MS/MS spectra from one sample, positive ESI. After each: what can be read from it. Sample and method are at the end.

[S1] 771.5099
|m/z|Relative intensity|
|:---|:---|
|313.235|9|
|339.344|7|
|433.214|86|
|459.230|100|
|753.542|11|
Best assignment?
Best ion formula, uncertain: C40H77NaO10P+. This scan alone may not settle the call. RT 2816 s.

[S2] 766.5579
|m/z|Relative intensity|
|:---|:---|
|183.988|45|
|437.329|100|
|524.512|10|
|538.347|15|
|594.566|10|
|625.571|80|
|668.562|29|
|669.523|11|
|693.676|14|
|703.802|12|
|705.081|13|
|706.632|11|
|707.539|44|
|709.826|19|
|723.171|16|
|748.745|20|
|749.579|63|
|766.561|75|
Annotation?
Best ion formula, uncertain: C40H81NO10P+. This scan alone may not settle the call. RT 2824 s.

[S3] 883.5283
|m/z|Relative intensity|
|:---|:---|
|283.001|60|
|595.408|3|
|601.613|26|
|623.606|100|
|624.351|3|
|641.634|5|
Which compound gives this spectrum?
The ion is C45H81NaO13P+. This scan alone may not settle the call. RT 2825 s.

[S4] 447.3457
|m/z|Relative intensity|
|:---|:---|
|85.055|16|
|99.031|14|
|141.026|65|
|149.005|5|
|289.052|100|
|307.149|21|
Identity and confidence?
Best ion formula, uncertain: C28H47O4+. This scan alone may not settle the call. Some main peaks are unassigned, so the spectrum may be mixed. RT 2827 s.

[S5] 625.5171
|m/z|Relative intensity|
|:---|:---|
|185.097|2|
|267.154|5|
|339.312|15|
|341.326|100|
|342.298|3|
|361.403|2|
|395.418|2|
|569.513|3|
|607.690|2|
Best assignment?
Best ion formula, uncertain: C41H69O4+. This scan alone may not settle the call. Some main peaks are unassigned, so the spectrum may be mixed. RT 2832 s.

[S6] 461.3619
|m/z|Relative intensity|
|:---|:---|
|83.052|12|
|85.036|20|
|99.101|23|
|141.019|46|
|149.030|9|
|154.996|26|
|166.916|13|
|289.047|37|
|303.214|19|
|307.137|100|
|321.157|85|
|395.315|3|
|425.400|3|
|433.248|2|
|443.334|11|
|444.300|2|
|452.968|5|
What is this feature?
Best ion formula, uncertain: C29H49O4+. This scan alone may not settle the call. Some main peaks are unassigned, so the spectrum may be mixed. RT 2833 s.

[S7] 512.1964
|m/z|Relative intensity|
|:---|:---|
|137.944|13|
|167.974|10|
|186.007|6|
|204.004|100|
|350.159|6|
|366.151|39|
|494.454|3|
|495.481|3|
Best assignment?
Tentatively globo-H, CC(=O)NC1C(O)OC(CO)C(O)C1OC1OC(CO)C(O)C(O)C1OC1OC(C)C(O)C(O)C1O or a related isomer (C20H35NO15, [M+H-H2O]+). Likely class: Organooxygen compounds. This scan alone may not settle the call. RT 2838 s.
Chance of each structure for C20H35NO15 [M+H-H2O]+: globo-H, CC(=O)NC1C(O)OC(CO)C(O)C1OC1OC(CO)C(O)C(O)C1OC1OC(C)C(O)C(O)C1O: 0.28; Glycan Le-X Trisaccharide, CC(=O)NC1C(O)OC(CO)C(OC2OC(CO)C(O)C(O)C2O)C1OC1OC(C)C(O)C(O)C1O: 0.07; Glycan Le-A Trisaccharide, CC(=O)NC1C(O)OC(CO)C(OC2OC(C)C(O)C(O)C2O)C1OC1OC(CO)C(O)C(O)C1O: 0.05; other: 0.60
Annotated peaks: 350.159 C18H24NO6+

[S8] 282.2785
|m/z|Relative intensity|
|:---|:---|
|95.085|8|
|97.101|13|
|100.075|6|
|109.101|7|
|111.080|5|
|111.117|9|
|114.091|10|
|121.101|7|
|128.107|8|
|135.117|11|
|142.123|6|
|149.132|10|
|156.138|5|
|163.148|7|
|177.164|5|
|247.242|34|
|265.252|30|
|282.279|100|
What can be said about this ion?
A weak lead: FA 18:1 amide, C18H35NO, [M+H]+. RT 2843 s.
Annotated peaks: 282.279 C18H36NO+ precursor; 265.252 C18H33O+; 247.242 C18H31+; 156.138 C9H18NO+; 149.132 C11H17+; 142.123 C8H16NO+; 135.117 C10H15+; 128.107 C7H14NO+; 121.101 C9H13+; 114.091 C6H12NO+; 111.117 C8H15+; 111.080 C7H11O+; 109.101 C8H13+; 100.075 C5H10NO+; 97.101 C7H13+; 95.085 C7H11+

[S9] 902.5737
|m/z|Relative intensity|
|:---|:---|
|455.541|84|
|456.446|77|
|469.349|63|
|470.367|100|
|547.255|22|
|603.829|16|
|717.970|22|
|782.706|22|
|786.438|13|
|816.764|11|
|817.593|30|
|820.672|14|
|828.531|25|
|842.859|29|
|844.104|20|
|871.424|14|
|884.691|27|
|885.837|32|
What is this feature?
Best ion formula, uncertain: C47H85NO13P+. This scan alone may not settle the call. RT 2851 s.

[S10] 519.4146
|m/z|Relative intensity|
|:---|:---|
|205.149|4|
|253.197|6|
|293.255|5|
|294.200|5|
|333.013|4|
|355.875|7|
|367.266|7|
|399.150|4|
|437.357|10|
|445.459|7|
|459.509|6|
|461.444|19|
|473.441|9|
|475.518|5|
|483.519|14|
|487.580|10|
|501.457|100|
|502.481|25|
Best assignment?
Best ion formula, uncertain: C31H55N2O4+. This scan alone may not settle the call. RT 2857 s.

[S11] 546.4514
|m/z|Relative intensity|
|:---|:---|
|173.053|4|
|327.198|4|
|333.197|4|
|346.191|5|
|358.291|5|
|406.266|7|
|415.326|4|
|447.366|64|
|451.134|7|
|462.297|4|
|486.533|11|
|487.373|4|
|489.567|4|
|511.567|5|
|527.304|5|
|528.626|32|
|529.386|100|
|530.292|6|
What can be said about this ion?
Best ion formula, uncertain: C34H60NO4+. This scan alone may not settle the call. RT 2859 s.

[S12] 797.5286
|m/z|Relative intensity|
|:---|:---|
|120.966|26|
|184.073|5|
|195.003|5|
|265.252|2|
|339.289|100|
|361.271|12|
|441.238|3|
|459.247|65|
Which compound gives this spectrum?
Best ion formula, uncertain: C42H79NaO10P+. RT 2863 s.
Annotated peaks: 459.247 C21H41NaO7P+; 361.271 C21H38NaO3+; 339.289 C21H39O3+; 195.003 C3H9NaO6P+

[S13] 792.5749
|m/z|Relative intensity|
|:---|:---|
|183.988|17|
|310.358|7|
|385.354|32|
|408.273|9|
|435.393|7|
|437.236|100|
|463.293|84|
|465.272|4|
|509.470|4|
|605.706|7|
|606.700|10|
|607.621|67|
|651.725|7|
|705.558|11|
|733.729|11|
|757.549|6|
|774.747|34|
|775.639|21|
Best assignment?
Best ion formula, uncertain: C42H83NO10P+. This scan alone may not settle the call. RT 2867 s.

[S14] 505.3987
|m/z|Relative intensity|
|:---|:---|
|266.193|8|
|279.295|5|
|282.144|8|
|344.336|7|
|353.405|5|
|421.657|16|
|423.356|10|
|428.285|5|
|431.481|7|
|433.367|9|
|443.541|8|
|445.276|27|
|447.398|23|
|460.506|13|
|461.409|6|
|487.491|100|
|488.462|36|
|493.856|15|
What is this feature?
Best ion formula, uncertain: C30H53N2O4+. This scan alone may not settle the call. RT 2877 s.

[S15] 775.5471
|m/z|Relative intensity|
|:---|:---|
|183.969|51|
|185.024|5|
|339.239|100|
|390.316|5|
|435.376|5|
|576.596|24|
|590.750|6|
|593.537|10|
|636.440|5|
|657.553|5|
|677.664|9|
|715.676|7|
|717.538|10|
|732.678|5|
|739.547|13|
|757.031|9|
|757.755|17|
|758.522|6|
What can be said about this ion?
Best ion formula, uncertain: C42H80O10P+. This scan alone may not settle the call. RT 2881 s.

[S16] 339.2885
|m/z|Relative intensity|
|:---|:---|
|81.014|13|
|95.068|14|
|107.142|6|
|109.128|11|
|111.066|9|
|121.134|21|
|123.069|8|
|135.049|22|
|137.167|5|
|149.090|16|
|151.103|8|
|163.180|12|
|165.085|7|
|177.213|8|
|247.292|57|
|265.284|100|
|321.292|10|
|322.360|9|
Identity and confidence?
Best ion formula, uncertain: C21H39O3+. This scan alone may not settle the call. RT 2886 s.

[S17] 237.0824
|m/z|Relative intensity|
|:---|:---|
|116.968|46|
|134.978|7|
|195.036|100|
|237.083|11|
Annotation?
Probably not a sample metabolite as such: calcium adduct ion, CaC8H21O3S+. RT 2887 s.

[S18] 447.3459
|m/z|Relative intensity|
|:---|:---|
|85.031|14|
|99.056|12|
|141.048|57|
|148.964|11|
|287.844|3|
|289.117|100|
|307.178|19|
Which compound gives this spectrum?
Best ion formula, uncertain: C28H47O4+. This scan alone may not settle the call. Some main peaks are unassigned, so the spectrum may be mixed. RT 2893 s.

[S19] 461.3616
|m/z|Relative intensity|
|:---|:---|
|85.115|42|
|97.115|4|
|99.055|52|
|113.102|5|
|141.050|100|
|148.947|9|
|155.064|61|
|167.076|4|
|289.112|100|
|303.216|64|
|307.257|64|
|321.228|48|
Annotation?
The ion is C29H49O4+. This scan alone may not settle the call. Some main peaks are unassigned, so the spectrum may be mixed. RT 2893 s.

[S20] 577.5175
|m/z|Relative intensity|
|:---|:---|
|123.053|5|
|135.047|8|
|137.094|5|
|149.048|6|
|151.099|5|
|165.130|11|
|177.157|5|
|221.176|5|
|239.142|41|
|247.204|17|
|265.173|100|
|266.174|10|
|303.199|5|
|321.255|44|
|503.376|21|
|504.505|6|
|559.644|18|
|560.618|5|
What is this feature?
The ion is C37H69O4+. This scan alone may not settle the call. RT 2900 s.

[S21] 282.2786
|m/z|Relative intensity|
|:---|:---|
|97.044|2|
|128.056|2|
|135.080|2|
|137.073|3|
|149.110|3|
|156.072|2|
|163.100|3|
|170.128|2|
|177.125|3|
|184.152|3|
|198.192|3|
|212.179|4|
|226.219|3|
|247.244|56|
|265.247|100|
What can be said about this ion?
Best ion formula, uncertain: C18H36NO+. Some main peaks are unassigned, so the spectrum may be mixed. RT 2909 s.

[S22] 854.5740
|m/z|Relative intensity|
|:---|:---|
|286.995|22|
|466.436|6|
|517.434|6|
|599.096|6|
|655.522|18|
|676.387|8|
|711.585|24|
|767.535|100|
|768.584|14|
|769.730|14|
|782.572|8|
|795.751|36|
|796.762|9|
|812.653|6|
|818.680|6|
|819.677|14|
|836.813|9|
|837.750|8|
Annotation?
Best ion formula, uncertain: C43H85NO13P+. This scan alone may not settle the call. RT 2912 s.

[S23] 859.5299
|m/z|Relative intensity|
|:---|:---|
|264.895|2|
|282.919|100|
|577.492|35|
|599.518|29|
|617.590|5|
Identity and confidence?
Best ion formula, uncertain: C43H81NaO13P+. This scan alone may not settle the call. Some main peaks are unassigned, so the spectrum may be mixed. RT 2913 s.

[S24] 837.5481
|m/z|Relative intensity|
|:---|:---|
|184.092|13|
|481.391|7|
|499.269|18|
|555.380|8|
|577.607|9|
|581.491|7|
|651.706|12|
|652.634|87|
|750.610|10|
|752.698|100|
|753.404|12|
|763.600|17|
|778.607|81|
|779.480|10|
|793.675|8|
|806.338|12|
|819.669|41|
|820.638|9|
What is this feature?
Best ion formula, uncertain: C43H82O13P+. Another ion of the same compound would help confirm this. Some main peaks are unassigned, so the spectrum may be mixed. RT 2915 s.

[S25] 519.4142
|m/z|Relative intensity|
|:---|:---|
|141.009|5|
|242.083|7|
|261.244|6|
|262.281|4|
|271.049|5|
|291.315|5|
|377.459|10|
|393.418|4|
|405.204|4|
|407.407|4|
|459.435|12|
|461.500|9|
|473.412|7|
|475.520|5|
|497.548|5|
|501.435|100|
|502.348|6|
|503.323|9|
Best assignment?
Best ion formula, uncertain: C31H55N2O4+. This scan alone may not settle the call. RT 2918 s.

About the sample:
Sample origin: Homo sapiens
Mass spectrometer: LTQ Orbitrap Velos
Preparation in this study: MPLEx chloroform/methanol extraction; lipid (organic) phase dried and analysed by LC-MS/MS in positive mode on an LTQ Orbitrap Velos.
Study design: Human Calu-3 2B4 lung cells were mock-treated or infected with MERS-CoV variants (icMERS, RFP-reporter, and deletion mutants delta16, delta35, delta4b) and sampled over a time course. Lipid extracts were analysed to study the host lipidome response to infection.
Time: 7 hours
Treatment: icMERS-CoV infection
Material: Calu-3 2B4 cells
Method: lipidomics, positive mode
Project: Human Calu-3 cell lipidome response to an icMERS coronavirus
